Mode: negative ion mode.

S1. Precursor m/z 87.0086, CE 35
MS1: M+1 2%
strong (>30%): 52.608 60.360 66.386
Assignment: Composition C3H3O3-; not identified further. May be an in-source fragment. Some main peaks are unassigned, so the spectrum may be mixed. Retention time: 2.9 min.

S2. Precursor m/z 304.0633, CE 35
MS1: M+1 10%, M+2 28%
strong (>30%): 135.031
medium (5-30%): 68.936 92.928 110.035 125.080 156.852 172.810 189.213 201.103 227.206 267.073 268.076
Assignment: Tentative composition C10H13ClN5O4-. What was isolated is the M+2 isotope of that ion. Retention time: 2.9 min.

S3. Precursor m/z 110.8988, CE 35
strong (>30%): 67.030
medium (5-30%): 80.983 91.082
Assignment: Likely inorganic or metal-containing ion. A better scan would help confirm this. Retention time: 2.9 min.

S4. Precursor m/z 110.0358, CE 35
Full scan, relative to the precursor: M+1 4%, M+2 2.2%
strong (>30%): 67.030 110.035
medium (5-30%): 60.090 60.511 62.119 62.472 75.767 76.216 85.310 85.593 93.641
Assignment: Ion C4H4N3O-, likely [M-H]- of C4H5N3O; structure open. A better scan would help confirm this. Retention time: 2.9 min.
Structure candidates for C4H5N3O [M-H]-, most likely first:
- 0.13 Cytosine, N=c1ccnc(O)[nH]1
- 0.06 Isocytosine, Nc1nc(=O)cc[nH]1
- 0.81 not listed
Assigned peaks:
- 110.035: C4H4N3O- (precursor)
- 67.030: C3H3N2-

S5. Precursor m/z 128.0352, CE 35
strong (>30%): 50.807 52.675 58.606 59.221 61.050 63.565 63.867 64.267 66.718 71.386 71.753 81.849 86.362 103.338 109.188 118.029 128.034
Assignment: Composition C5H6NO3-; not identified further. A better scan would help confirm this. Some main peaks are unassigned, so the spectrum may be mixed. Retention time: 2.9 min.

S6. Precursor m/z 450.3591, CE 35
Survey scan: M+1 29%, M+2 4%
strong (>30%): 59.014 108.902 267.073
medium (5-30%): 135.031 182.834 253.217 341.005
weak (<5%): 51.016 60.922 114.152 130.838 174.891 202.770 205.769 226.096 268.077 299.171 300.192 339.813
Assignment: Composition C27H48NO4-; not identified further. A better scan would help confirm this. Some main peaks are unassigned, so the spectrum may be mixed. Retention time: 3.0 min.

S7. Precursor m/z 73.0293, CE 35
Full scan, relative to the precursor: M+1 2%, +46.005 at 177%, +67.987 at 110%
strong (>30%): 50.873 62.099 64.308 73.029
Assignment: Tentative composition C3H5O2-. May be an in-source fragment. Some main peaks are unassigned, so the spectrum may be mixed. Retention time: 3.0 min.

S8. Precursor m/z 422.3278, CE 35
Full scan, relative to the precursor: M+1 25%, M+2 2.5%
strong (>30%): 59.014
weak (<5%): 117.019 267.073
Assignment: Tentative composition C25H44NO4-. A better scan would help confirm this. Retention time: 3.0 min.
Assigned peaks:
- 59.014: C2H3O2-

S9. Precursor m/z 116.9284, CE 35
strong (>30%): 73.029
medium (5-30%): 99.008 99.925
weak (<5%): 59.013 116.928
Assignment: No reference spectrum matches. Formula: undetermined. The spectrum may be mixed. Retention time: 3.0 min.

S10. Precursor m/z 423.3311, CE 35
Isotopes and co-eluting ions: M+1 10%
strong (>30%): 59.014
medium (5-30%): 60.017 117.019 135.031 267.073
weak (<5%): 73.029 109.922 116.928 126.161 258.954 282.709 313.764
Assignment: Tentative composition C25H44NO4-. What was isolated is the M+1 isotope of that ion. Retention time: 3.0 min.

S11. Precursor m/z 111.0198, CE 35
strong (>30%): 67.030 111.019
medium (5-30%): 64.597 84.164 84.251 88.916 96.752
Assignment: Composition C4H3N2O2-; not identified further. A better scan would help confirm this. The spectrum may be mixed. Retention time: 3.0 min.

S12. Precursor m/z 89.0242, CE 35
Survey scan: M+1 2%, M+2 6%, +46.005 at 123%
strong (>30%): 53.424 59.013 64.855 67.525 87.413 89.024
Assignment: Composition C3H5O3-; not identified further. A better scan would help confirm this. Retention time: 3.0 min.

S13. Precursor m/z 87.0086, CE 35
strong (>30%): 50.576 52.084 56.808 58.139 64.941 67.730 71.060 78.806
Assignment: Tentative composition C3H3O3-. May be an in-source fragment. Some main peaks are unassigned, so the spectrum may be mixed. Retention time: 3.0 min.

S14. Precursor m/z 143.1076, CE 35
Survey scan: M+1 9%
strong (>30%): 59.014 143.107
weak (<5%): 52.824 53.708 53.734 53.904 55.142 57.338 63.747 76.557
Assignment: Ion C8H15O2-, likely [M-H]- of C8H16O2; structure open. A better scan would help confirm this. Retention time: 3.0 min.
Structure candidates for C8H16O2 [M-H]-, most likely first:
- 0.22 Hexyl acetate, CCCCCCOC(C)=O
- 0.78 not listed
Assigned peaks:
- 143.107: C8H15O2- (precursor)
- 59.014: C2H3O2-

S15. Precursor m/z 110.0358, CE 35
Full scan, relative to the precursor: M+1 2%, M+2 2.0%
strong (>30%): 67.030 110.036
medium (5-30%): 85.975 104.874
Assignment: Ion C4H4N3O-, likely [M-H]- of C4H5N3O; structure open. A better scan would help confirm this. Retention time: 3.0 min.
Structure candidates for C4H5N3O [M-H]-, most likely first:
- 0.13 Cytosine, N=c1ccnc(O)[nH]1
- 0.06 Isocytosine, Nc1nc(=O)cc[nH]1
- 0.81 not listed
Assigned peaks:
- 110.036: C4H4N3O- (precursor)
- 67.030: C3H3N2-

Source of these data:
Organism: Vibrio cholerae
Acquired on: Thermo Fusion Orbitrap
Study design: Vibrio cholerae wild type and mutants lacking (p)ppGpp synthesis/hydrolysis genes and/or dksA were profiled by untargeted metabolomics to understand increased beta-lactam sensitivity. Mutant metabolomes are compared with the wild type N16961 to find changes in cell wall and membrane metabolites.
Material: bacterial cells
Strain: N16961 background
Method: hilic neg
Title: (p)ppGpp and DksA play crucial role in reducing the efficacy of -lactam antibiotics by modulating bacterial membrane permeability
